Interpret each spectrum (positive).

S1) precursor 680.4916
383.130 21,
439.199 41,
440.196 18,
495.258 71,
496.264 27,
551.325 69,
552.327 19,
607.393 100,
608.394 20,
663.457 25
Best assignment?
Tentative composition C42H67NO4P+. (p = 0.63). RT = 7.3 min.
Peaks:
m/z 439.199 C26H32O4P+
m/z 440.196 C25H31NO4P+
m/z 496.264 C29H39NO4P+
m/z 551.325 C34H48O4P+
m/z 607.393 C38H56O4P+
m/z 663.457 C42H64O4P+

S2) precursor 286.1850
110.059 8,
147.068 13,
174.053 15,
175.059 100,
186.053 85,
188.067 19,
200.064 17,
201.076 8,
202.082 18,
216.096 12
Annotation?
Reads as calcium adduct ion (CaC15H29NNa+). (p = 0.79). RT = 7.3 min

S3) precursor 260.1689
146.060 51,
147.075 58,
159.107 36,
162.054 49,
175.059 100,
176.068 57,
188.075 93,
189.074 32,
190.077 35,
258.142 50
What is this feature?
Reads as calcium adduct ion (CaC15H26N+). A better scan would help confirm this. (p = 0.64). RT = 7.3 min

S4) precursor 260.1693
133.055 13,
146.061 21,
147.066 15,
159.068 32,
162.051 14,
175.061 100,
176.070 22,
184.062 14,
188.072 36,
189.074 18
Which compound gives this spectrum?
C16H22NO2+; most likely C16H21NO2 as [M+H]+. No structure assigned. (p = 0.75). RT = 7.3 min.
Peaks:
m/z 146.061 C9H8NO+
m/z 176.070 C10H10NO2+
m/z 188.072 C11H10NO2+
Chance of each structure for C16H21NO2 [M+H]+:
2-heptyl-3-hydroxy-4(1H)-Quinolone, CCCCCCCc1nc2ccccc2c(O)c1O (0.24)
not listed (0.76)

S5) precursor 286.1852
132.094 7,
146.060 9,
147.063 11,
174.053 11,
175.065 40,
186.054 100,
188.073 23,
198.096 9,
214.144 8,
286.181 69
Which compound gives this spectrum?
C18H24NO2+; most likely C18H23NO2 as [M+H]+. No structure assigned. (p = 0.73). RT = 7.4 min.
Peaks:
m/z 146.060 C9H8NO+
m/z 174.053 C10H8NO2+
m/z 186.054 C11H8NO2+
m/z 286.181 C18H24NO2+ (precursor)
Chance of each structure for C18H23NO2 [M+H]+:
1-hydroxy-2-(non-1-en-1-yl)quinolin-4-one, CCCCCCCC=Cc1cc(=O)c2ccccc2n1O (0.17)
not listed (0.83)

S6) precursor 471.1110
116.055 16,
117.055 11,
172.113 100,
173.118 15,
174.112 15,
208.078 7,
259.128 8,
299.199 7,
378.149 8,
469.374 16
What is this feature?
Tentative composition C26H16N4NaO4+. This ion alone may not settle the call. RT = 7.4 min

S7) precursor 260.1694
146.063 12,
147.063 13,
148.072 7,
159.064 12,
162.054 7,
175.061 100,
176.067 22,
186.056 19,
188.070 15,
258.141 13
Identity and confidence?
Reads as calcium adduct ion (CaC15H26N+). A better scan would help confirm this. (p = 0.67). RT = 7.4 min

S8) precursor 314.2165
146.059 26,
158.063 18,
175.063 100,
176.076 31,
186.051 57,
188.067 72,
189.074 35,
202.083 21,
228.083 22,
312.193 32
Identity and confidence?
Likely metal adduct ion. A better scan would help confirm this. (p = 0.64). RT = 7.4 min

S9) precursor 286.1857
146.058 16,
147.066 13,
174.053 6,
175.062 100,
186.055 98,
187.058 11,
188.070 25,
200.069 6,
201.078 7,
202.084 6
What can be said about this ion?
Reads as calcium adduct ion (CaC15H29NNa+). (p = 0.79). RT = 7.5 min

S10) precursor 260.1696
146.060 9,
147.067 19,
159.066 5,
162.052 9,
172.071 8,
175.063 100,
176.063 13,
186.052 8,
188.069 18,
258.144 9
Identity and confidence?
Reads as calcium adduct ion (CaC15H26N+). A better scan would help confirm this. (p = 0.72). RT = 7.5 min

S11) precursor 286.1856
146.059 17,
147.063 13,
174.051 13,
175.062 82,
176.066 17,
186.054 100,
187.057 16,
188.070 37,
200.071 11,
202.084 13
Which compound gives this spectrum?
Reads as calcium adduct ion (CaC15H29NNa+). (p = 0.79). RT = 7.5 min

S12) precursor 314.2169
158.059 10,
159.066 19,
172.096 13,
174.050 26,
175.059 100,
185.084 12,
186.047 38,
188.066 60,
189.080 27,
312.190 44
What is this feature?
Reads as calcium adduct ion (CaC17H33NNa+). (p = 0.69). RT = 7.5 min

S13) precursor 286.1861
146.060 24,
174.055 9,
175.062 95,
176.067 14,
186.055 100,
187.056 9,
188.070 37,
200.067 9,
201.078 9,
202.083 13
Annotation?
Reads as calcium adduct ion (CaC15H29NNa+). (p = 0.79). RT = 7.6 min

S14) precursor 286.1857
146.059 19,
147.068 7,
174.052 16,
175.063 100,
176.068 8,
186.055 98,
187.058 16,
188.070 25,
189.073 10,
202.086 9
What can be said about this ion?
Reads as calcium adduct ion (CaC15H29NNa+). (p = 0.79). RT = 7.6 min

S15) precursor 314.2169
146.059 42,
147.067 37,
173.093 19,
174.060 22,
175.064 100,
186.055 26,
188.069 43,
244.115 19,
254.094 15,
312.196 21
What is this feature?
Likely metal adduct ion. (p = 0.77). RT = 7.6 min

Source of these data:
Species: Pseudomonas aeruginosa
Mass spectrometer: microTOF LC
Strain: PA14
Extract: ethyl acetate/methanol
Genotype: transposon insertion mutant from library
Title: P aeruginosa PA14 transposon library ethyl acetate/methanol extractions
